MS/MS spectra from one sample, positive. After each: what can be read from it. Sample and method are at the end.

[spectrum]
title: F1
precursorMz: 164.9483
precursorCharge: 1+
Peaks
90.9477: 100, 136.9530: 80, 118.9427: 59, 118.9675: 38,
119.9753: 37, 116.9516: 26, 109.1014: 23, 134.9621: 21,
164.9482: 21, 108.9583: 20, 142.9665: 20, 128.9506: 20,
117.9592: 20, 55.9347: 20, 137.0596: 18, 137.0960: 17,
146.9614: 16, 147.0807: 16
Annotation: Reads as inorganic or metal-containing ion. Eluted at 1.4 min.

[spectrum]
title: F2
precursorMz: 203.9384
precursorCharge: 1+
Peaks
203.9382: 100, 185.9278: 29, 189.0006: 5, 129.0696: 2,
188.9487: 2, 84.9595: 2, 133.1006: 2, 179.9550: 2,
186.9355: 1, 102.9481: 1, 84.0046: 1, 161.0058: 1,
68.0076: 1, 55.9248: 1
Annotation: Reads as inorganic or metal-containing ion. Eluted at 1.0 min.

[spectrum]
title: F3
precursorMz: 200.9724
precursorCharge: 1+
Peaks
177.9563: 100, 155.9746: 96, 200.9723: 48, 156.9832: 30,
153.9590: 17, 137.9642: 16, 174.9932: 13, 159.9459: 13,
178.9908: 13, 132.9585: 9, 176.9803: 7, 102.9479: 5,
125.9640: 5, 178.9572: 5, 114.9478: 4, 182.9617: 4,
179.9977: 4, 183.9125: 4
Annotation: Reads as inorganic or metal-containing ion. Eluted at 1.5 min.

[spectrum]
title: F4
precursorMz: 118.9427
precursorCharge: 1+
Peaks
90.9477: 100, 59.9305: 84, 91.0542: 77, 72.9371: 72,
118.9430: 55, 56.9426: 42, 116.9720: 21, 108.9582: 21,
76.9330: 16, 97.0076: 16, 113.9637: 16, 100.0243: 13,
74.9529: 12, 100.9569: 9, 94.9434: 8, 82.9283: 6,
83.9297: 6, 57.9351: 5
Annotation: Reads as inorganic or metal-containing ion. Eluted at 1.6 min.

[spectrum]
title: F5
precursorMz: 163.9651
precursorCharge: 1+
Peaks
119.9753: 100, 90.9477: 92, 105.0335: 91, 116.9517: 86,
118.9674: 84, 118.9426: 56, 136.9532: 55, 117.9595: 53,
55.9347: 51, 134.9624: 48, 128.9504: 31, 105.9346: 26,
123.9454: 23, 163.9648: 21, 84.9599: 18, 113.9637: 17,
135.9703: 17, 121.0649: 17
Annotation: Reads as inorganic or metal-containing ion. Eluted at 1.6 min.

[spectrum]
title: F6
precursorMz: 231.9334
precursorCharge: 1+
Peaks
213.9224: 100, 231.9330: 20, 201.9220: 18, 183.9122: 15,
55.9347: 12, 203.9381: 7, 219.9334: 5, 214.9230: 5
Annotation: Reads as inorganic or metal-containing ion. Eluted at 1.1 min.

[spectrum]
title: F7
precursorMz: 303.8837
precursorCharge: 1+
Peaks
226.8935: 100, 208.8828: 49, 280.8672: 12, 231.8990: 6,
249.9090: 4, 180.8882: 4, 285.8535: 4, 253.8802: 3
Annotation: Reads as inorganic or metal-containing ion. Eluted at 1.1 min.

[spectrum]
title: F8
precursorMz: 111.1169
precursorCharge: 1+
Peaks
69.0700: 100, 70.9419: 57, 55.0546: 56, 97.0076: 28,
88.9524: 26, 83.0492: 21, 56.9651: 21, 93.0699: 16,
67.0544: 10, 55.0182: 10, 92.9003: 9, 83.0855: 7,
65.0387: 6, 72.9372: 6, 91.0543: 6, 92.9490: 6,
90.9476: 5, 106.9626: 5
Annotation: Losses from the precursor: C3H6 to 69.0700, C4H8 to 55.0546. Main product ions: 83.0855 C6H11+, 69.0700 C5H9+, 67.0544 C5H7+, 55.0546 C4H7+. Ion formula C8H15+; adduct and structure open. Eluted at 1.1 min.

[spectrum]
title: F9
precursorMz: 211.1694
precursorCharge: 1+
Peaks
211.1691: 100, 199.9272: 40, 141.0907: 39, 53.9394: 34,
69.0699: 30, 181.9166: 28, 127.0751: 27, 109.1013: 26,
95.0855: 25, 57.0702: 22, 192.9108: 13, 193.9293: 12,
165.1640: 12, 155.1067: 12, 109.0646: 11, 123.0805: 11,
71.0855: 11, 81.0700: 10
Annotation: Losses from the precursor: CH2O2 to 165.1640, C4H8 to 155.1067. Peaks explained: 141.0907 C8H13O2+, 127.0751 C7H11O2+, 109.1013 C8H13+, 95.0855 C7H11+, 69.0699 C5H9+, 57.0702 C4H9+. Likely formula C13H22O2 ([M+H]+, ion C13H23O2+). Eluted at 1.4 min.
Chance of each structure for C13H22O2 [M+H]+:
- 10-methyldodec-3-en-4-olide, CCC(C)CCCCCC1=CCC(=O)O1: 0.08
- 5-methyl-3-(5-methylheptyl)furan-2(5H)-one, CCC(C)CCCCC1=CC(C)OC1=O: 0.03
- not listed: 0.89

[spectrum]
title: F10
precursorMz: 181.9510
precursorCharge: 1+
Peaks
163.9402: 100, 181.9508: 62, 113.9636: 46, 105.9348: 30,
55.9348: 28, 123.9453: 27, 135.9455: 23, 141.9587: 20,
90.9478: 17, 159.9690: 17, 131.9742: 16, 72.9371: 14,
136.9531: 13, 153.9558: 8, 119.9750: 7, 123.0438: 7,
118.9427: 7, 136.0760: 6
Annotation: Reads as inorganic or metal-containing ion. Eluted at 1.6 min.

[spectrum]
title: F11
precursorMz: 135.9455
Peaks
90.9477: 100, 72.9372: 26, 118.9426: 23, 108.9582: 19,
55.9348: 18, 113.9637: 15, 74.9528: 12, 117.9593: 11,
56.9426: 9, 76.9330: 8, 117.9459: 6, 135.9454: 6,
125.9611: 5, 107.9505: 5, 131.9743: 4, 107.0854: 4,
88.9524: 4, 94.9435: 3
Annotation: Reads as inorganic or metal-containing ion. Eluted at 1.2 min.

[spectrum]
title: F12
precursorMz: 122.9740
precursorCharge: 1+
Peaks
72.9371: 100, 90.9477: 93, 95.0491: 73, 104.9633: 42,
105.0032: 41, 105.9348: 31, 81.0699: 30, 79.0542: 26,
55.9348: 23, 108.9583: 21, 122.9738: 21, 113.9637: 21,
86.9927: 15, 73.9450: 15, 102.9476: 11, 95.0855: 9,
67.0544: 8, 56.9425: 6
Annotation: Reads as inorganic or metal-containing ion. Eluted at 1.0 min.

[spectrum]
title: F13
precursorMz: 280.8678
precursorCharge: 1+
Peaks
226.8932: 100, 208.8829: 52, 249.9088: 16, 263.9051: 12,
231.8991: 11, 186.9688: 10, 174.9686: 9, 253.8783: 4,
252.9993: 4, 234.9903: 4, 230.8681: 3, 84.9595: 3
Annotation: Reads as inorganic or metal-containing ion. Eluted at 1.6 min.

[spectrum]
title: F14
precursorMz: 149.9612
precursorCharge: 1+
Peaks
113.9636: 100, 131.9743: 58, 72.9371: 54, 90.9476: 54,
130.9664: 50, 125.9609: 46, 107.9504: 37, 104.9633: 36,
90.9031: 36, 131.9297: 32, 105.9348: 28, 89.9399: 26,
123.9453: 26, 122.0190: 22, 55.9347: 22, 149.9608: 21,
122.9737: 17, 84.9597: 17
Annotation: Reads as inorganic or metal-containing ion. Eluted at 1.1 min.

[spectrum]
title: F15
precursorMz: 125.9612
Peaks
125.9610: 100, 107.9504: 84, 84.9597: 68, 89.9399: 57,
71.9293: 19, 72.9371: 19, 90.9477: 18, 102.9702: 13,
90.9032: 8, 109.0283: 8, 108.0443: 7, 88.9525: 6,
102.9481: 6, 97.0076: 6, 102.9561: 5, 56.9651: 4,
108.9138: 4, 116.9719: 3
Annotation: Reads as inorganic or metal-containing ion. Eluted at 1.5 min.

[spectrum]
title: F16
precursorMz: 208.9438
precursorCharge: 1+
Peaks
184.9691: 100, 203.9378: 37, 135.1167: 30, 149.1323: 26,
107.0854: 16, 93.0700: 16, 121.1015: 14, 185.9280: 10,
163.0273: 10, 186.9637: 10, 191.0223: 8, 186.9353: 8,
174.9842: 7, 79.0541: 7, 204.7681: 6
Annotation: No confident formula. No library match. Eluted at 1.2 min.

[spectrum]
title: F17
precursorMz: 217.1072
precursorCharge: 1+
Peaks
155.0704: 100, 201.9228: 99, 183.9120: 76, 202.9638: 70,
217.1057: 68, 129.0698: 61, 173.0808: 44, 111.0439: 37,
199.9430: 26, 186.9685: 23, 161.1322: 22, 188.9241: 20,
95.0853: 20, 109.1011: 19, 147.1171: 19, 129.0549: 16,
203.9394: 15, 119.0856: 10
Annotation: Tentative composition C10H17O5+. This spectrum alone may not be enough to confirm it. Eluted at 1.0 min.

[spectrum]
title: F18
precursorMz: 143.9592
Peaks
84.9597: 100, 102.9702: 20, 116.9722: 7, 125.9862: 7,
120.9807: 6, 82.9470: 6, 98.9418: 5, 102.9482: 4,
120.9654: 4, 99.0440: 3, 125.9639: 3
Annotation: Reads as inorganic or metal-containing ion. Eluted at 1.5 min.

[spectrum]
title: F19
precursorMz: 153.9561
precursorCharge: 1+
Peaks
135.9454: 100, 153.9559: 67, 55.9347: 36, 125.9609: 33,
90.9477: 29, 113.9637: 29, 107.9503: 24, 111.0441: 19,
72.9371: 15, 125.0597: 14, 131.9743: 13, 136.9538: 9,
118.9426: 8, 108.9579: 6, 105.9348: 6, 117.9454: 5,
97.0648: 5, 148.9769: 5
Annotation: Reads as inorganic or metal-containing ion. Eluted at 1.6 min.

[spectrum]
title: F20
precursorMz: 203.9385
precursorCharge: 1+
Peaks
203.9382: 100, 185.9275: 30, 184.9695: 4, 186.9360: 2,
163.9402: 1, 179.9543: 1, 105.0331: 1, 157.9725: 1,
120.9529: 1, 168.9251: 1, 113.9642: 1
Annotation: Reads as inorganic or metal-containing ion. Eluted at 1.7 min.

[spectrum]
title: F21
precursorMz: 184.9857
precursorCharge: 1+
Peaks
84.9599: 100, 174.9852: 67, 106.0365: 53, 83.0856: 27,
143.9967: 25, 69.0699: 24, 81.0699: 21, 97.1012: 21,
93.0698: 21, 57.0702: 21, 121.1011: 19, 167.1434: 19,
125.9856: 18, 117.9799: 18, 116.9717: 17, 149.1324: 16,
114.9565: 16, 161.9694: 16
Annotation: Reads as inorganic or metal-containing ion. This scan alone may not settle the call. Eluted at 1.0 min.

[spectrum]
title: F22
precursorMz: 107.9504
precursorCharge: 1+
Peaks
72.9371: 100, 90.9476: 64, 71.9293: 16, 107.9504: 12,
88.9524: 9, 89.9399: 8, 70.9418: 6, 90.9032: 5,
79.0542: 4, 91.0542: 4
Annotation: Reads as inorganic or metal-containing ion. Eluted at 1.5 min.

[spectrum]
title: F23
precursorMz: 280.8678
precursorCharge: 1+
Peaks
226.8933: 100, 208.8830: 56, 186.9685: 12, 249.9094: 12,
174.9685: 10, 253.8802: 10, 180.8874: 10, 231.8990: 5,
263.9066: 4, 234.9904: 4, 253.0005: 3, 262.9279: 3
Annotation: Reads as inorganic or metal-containing ion. Eluted at 1.3 min.

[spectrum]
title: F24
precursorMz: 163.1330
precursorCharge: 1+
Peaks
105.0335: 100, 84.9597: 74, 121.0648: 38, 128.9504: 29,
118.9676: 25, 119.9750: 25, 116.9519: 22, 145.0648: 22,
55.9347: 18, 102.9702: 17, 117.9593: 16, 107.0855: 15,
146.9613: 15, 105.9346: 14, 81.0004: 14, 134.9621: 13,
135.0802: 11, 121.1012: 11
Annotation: No confident formula. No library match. Eluted at 1.0 min.

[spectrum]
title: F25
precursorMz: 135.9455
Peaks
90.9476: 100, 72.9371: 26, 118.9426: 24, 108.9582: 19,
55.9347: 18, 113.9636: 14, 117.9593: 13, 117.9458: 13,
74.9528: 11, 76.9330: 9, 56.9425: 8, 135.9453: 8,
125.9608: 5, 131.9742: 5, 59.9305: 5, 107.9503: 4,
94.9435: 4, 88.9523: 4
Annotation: Reads as inorganic or metal-containing ion. Eluted at 1.6 min.

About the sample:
Instrument: Q Exactive
This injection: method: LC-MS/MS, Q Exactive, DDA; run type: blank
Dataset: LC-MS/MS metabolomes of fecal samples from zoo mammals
